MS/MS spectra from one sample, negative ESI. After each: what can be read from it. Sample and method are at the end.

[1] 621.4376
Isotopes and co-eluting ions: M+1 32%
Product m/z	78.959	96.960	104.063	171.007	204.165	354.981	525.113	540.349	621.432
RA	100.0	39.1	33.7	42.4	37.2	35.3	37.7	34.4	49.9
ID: Best ion formula, uncertain: C36H61O8-. This scan alone may not settle the call. Much of the strong signal is not assigned to this ion. RT = 18.1 min Collision energy 30.

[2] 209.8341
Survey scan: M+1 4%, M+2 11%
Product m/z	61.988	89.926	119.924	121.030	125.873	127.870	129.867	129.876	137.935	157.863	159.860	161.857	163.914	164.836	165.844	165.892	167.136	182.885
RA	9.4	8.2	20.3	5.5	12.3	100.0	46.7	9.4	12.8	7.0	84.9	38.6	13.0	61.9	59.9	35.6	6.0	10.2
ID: Likely inorganic or metal-containing ion. RT = 18.1 min Collision energy 30.

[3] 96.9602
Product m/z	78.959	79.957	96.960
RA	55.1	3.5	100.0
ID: Best ion formula, uncertain: HO4S-. May be an in-source fragment. RT = 18.2 min Collision energy 30.

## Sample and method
Instrument: Thermo Scientific Q Exactive Plus
Accession: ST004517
